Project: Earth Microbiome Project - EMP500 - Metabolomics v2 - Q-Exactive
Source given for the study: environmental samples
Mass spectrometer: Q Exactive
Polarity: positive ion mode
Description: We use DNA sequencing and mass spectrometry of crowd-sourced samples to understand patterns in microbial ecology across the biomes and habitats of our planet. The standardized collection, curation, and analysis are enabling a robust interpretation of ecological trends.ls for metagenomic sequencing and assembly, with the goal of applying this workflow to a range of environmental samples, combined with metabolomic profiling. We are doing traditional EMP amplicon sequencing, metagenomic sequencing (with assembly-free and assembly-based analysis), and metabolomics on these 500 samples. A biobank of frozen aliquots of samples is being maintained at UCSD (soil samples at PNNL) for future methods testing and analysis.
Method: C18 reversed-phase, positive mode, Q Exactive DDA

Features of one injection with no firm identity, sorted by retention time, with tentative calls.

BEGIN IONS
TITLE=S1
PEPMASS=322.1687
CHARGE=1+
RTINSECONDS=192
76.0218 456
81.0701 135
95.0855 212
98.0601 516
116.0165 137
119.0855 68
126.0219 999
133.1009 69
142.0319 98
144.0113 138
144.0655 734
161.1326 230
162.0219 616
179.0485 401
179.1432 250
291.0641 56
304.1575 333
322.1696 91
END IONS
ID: Ion formula probably C14H28NO5S+. This scan alone may not settle the call. (p = 0.68).
Assigned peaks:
  322.1696 C14H28NO5S+ (precursor)
  304.1575 C14H26NO4S+ (H2O lost)
  179.1432 C12H19O+
  162.0219 C5H8NO3S+
  161.1326 C12H17+
  144.0655 C6H10NO3+
  144.0113 C5H6NO2S+
  142.0319 C6H8NOS+
  126.0219 C2H8NO3S+
  119.0855 C9H11+
  116.0165 C4H6NOS+
  98.0601 C5H8NO+
  95.0855 C7H11+
  81.0701 C6H9+
  76.0218 C2H6NS+

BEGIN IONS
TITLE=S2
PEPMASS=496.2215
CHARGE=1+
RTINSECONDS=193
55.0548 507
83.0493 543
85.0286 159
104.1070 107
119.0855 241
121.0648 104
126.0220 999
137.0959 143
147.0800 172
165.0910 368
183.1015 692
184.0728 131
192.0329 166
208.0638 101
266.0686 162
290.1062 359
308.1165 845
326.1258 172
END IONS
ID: Ranked ion formulas (unconfirmed): C21H38NO10S+, score 0.80. Under C21H38NO10S+: peaks explained: 326.1258 C12H24NO7S+, 308.1165 C12H22NO6S+, 290.1062 C12H20NO5S+, 266.0686 C9H16NO6S+, 208.0638 C7H14NO4S+, 192.0329 C6H10NO4S+, 183.1015 C10H15O3+, 165.0910 C10H13O2+, 147.0800 C10H11O+, 137.0959 C9H13O+, 121.0648 C8H9O+, 119.0855 C9H11+, 85.0286 C4H5O2+, 83.0493 C5H7O+, 55.0548 C4H7+. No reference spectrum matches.

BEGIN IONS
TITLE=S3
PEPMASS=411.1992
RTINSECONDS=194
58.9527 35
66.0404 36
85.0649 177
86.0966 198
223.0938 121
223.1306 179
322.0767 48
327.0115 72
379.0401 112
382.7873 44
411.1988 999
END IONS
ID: Low-mass fragments fit 86.0966 C5H12N+, 85.0649 C5H9O+. Commonly read as 86.0966 (leucine or isoleucine immonium), though other structures fit. No formula scored well. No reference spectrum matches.
